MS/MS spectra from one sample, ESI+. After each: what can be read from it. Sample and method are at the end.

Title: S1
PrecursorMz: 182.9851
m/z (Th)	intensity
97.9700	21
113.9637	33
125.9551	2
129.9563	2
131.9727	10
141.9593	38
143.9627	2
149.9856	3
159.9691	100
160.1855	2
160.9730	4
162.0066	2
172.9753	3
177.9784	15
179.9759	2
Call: Likely inorganic or metal-containing ion. Confidence 0.80. Retention 0.9 min.

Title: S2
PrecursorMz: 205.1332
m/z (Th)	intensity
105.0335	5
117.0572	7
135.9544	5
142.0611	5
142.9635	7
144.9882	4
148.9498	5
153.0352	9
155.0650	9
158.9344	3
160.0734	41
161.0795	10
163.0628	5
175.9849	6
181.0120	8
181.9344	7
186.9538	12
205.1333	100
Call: Ion formula C12H17N2O+; adduct and structure open. This scan alone may not settle the call. Retention 0.9 min.

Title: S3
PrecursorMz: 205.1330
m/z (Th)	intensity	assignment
109.0302	4
115.0470	5
126.0012	3
133.0617	3
142.0630	7
145.0512	8	C9H7NO+•
160.0745	75	C10H10NO+ (C2H7N lost)
168.9915	4
176.0114	3
176.0325	4
182.9575	3
187.0320	6
187.0864	2
189.0470	3
199.9765	4
205.1326	100	C12H17N2O+ (precursor)
Call: Ion C12H17N2O+, likely [M+H]+ of C12H16N2O; structure open. Class: Indoles and derivatives. This scan alone may not settle the call. Confidence 0.89. Retention 0.9 min.
Structure candidates for C12H16N2O [M+H]+, most likely first: Bufotenine, CN(C)CCc1c[nH]c2ccc(O)cc12 (0.26); Psilocin, CN(C)CCc1c[nH]c2cccc(O)c12 (0.08); not listed (0.66)

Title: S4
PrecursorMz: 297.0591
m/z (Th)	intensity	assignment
89.0374	13
105.0331	100	C7H5O+
106.0374	4
177.1047	9
179.1373	11
196.9304	7
199.9905	6
215.0226	9
229.9035	10
245.9245	4
249.0347	5
254.8999	14
262.1542	13
263.0594	8
265.9746	9
266.0383	11
283.8937	9
297.0605	41	C13H13O8+ (precursor)
Call: Tentative composition C13H13O8+. This scan alone may not settle the call. Confidence 0.68. Retention 1.2 min.
Structure candidates for C13H12O8 [M+H]+, most likely first: 2-(2-benzoyloxy-2-oxoethyl)-2-hydroxybutanedioic acid, O=C(O)CC(O)(CC(=O)OC(=O)c1ccccc1)C(=O)O (0.07); 2-benzoyloxypropane-1,2,3-tricarboxylic acid, O=C(O)CC(CC(=O)O)(OC(=O)c1ccccc1)C(=O)O (0.05); not listed (0.88)

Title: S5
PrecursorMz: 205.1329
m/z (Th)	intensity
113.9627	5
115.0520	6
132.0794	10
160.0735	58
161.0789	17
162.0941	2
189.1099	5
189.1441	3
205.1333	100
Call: Ion formula C12H17N2O+; adduct and structure open. This scan alone may not settle the call. Retention 0.9 min.

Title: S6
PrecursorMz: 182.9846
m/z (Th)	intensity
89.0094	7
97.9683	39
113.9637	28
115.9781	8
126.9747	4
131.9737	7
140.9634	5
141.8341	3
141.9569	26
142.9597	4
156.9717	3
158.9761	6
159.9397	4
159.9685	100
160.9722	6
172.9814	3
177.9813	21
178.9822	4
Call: Likely inorganic or metal-containing ion. Confidence 0.80. Retention 1.2 min.

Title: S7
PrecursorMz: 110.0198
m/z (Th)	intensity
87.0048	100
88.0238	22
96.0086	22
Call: Reads as magnesium adduct ion (MgC2H4N3O+). This scan alone may not settle the call. Confidence 0.90. Retention 1.1 min.

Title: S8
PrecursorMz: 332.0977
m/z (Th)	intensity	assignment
101.0234	6	C4H5O3+
105.0331	100	C7H5O+
123.0451	19
147.0294	4	C5H7O5+
149.0592	59	C9H9O2+
150.0610	6
188.0665	4
189.0660	5
193.0302	5
211.0411	6
222.8184	4
223.0140	5
279.0392	5
297.0570	36
298.0569	5
310.8446	4
315.0653	6
320.0381	4
Call: Tentative composition C13H18NO9+. This scan alone may not settle the call. Confidence 0.70. Retention 1.2 min.

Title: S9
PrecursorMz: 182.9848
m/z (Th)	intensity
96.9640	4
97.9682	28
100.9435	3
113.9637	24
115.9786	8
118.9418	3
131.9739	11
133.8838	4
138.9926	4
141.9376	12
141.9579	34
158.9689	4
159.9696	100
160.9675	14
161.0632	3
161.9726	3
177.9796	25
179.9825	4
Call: Likely inorganic or metal-containing ion. Confidence 0.80. Retention 1.0 min.

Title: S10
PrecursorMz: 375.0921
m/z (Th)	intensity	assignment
104.9933	15
105.0181	13	C3H5O4+
126.9734	10
127.0390	100	C6H7O3+
147.0444	11	C9H7O2+
151.0374	10
152.0829	8
156.1405	7
163.0367	44
181.0064	9
229.9902	8
242.0773	7
253.0801	11
254.9969	11
262.8444	7
267.9664	7
289.0961	9
296.9083	6
Call: Ion C15H19O11+, likely [M+H]+ of C15H18O11; structure open. This scan alone may not settle the call. Confidence 0.76. Retention 1.2 min.

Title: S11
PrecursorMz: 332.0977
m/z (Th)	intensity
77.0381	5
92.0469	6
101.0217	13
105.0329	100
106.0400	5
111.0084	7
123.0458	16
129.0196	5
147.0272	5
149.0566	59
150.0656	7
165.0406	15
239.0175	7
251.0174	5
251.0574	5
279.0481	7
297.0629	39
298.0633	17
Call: Tentative composition C13H18NO9+. This scan alone may not settle the call. Retention 1.3 min.

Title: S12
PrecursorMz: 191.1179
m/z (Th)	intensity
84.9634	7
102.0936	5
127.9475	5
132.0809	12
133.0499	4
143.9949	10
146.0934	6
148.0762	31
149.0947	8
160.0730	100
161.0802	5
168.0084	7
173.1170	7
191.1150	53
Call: Low-mass fragments fit 132.0809 C9H10N+. Formula: undetermined. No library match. Retention 0.8 min.

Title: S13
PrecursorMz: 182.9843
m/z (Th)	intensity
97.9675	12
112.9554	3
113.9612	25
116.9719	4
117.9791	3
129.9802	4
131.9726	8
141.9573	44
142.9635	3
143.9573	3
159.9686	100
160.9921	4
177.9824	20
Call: Likely inorganic or metal-containing ion. Confidence 0.80. Retention 0.9 min.

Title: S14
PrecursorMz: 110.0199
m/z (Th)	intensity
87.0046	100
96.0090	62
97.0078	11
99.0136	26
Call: Reads as magnesium adduct ion (MgC2H4N3O+). This scan alone may not settle the call. Confidence 0.90. Retention 0.9 min.

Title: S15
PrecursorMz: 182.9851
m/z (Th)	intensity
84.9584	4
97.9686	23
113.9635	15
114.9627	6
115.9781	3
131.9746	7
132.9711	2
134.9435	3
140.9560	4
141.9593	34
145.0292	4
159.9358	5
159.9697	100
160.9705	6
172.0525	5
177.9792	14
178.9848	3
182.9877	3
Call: Likely inorganic or metal-containing ion. Confidence 0.80. Retention 1.1 min.

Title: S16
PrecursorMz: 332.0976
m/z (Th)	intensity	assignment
105.0329	100	C7H5O+
106.0380	5
113.0234	3
123.0437	11	C7H7O2+
149.0581	58
150.0710	6
165.0422	5
191.0339	3
193.0375	3
196.9232	4
238.0341	5	C10H8NO6+ (C3H10O3 lost)
297.0615	27
299.0680	4
301.0991	5
303.0526	4
309.0083	3
315.0669	9
315.1170	3
Call: Tentative composition C13H18NO9+. This scan alone may not settle the call. Confidence 0.70. Retention 1.2 min.

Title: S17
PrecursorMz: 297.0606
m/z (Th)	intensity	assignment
81.0678	6
105.0335	100	C7H5O+
106.0349	17
118.0275	3
127.0403	5
129.0169	6
149.0592	4	C9H9O2+
155.9696	5
183.0141	7	C4H7O8+
220.0612	8
222.9213	6
225.1007	5
251.1856	6
267.0500	6	C12H11O7+ (CH2O lost)
279.2229	5
295.1466	5
Call: Ion C13H13O8+, likely [M+H]+ of C13H12O8; structure open. This scan alone may not settle the call. Confidence 0.72. Retention 1.2 min.
Structure candidates for C13H12O8 [M+H]+, most likely first: 2-(2-benzoyloxy-2-oxoethyl)-2-hydroxybutanedioic acid, O=C(O)CC(O)(CC(=O)OC(=O)c1ccccc1)C(=O)O (0.08); 2-benzoyloxypropane-1,2,3-tricarboxylic acid, O=C(O)CC(CC(=O)O)(OC(=O)c1ccccc1)C(=O)O (0.05); not listed (0.87)

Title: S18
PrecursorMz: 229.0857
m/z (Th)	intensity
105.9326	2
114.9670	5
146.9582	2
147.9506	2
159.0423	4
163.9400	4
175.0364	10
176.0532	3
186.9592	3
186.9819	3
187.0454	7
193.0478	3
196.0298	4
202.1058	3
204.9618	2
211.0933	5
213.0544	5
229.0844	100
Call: Ion formula C14H13O3+; adduct and structure open. This scan alone may not settle the call. Retention 1.0 min.

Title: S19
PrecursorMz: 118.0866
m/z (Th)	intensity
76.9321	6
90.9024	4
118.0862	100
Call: Tentative composition C5H12NO2+. Retention 0.8 min.

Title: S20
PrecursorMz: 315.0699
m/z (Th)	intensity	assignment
83.0132	4
95.0372	4
95.0864	5
101.0220	5
105.0329	100	C7H5O+
106.0356	10
111.0094	4
123.0423	16
149.0588	64	C9H9O2+
150.0451	4
150.0628	11
153.0552	7	C8H9O3+
163.0016	4
184.0409	4
195.0630	10
281.1022	4
297.0614	23
310.9434	4
Call: Tentatively 2-benzoyloxy-3,4,5-trihydroxyhexanedioic acid, O=C(OC(C(=O)O)C(O)C(O)C(O)C(=O)O)c1ccccc1 (C13H14O9, [M+H]+). This scan alone may not settle the call. Confidence 0.59. Retention 1.2 min.
Structure candidates for C13H14O9 [M+H]+, most likely first: 2-benzoyloxy-3,4,5-trihydroxyhexanedioic acid, O=C(OC(C(=O)O)C(O)C(O)C(O)C(=O)O)c1ccccc1 (0.59); not listed (0.41)

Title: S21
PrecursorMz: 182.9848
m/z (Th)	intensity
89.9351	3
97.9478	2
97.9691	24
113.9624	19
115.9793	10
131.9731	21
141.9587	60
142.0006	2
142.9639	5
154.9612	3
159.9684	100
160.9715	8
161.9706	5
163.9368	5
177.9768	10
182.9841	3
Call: Likely inorganic or metal-containing ion. Confidence 0.80. Retention 0.9 min.

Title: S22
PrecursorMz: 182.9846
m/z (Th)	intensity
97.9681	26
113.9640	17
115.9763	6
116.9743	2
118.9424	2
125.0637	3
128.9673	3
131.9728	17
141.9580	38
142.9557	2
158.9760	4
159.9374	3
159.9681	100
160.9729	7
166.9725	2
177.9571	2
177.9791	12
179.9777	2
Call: Likely inorganic or metal-containing ion. Confidence 0.80. Retention 1.0 min.

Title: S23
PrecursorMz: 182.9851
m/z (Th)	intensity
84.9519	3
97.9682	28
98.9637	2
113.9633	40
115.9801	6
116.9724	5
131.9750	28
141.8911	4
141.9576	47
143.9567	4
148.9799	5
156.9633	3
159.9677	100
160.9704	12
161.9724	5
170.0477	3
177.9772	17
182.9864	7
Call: Likely inorganic or metal-containing ion. Confidence 0.80. Retention 1.0 min.

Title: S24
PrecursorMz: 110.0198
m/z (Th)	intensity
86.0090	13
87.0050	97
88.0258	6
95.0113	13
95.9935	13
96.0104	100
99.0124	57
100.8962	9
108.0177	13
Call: Reads as magnesium adduct ion (MgC2H4N3O+). This scan alone may not settle the call. Confidence 0.90. Retention 1.0 min.

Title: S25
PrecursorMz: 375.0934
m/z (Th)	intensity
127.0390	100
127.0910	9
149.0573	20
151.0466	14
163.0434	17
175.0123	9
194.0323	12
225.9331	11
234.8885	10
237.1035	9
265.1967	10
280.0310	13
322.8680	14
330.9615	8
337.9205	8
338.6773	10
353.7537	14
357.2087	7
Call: Tentative composition C15H19O11+. This scan alone may not settle the call. Retention 0.9 min.

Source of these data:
Source: Citrus sinensis
Mass spectrometer: maXis 4G
Preparation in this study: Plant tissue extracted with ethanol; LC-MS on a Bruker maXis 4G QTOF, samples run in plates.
Sample: hlb disease rating: 3; genotype: rootstock: 897 (Cleo x Flying Dragon Trifoliate); material: Leaf; strain: Ruby Red; health: Sick
Data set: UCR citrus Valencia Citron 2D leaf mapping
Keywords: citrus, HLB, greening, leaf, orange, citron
